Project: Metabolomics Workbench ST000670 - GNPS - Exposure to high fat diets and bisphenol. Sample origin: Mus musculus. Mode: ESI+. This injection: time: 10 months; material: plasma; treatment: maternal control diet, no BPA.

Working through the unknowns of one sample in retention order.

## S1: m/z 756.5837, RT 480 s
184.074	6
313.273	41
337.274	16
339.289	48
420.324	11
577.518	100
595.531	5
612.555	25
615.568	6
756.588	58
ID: Best ion formula, uncertain: C43H83NO7P+. Class: Glycerophospholipids.
Peaks:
- 756.588 C43H83NO7P+ precursor
- 615.568 C41H75O3+
- 577.518 C37H69O4+
- 420.324 C22H47NO4P+
- 339.289 C21H39O3+
- 337.274 C21H37O3+
- 313.273 C19H37O3+
- 184.074 C5H15NO4P+

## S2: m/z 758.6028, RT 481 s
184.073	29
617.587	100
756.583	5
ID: Best ion formula, uncertain: C43H85NO7P+. Class: Glycerophospholipids.
Peaks:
- 617.587 C41H77O3+
- 184.073 C5H15NO4P+

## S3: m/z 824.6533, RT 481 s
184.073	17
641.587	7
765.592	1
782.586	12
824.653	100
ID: Ion C48H91NO7P+, likely [M+H]+ of C48H90NO7P; structure open. Class: Glycerophospholipids.
Peaks:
- 824.653 C48H91NO7P+ precursor
- 641.587 C43H77O3+
- 184.073 C5H15NO4P+

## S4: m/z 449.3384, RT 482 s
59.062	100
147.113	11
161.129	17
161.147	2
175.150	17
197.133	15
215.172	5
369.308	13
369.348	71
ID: Best ion formula, uncertain: C31H45O2+. May be an in-source fragment.

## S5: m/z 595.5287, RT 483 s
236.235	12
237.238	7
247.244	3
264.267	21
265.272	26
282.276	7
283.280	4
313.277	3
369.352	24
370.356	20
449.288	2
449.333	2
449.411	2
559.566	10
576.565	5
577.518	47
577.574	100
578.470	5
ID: Ion formula C37H71O5+; adduct and structure open. Some main peaks are unassigned, so the spectrum may be mixed.

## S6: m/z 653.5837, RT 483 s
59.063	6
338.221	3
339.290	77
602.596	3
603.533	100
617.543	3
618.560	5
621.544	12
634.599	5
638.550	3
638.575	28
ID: Ion C39H77N2O5+, likely [M+NH4]+ of C39H73NO5; structure open.

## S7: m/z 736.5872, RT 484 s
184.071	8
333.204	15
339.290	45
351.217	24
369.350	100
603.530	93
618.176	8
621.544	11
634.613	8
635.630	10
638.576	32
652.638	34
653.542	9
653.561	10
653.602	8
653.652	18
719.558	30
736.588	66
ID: Best ion formula, uncertain: C47H78NO5+.
Peaks:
- 736.588 C47H78NO5+ precursor
- 719.558 C47H75O5+ loss of NH3
- 603.530 C39H71O4+
- 369.350 C27H45+
- 351.217 C20H31O5+
- 339.290 C21H39O3+
- 333.204 C20H29O4+

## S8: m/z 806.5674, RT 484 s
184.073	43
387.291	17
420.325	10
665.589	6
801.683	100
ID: Best ion formula, uncertain: C46H81NO8P+.
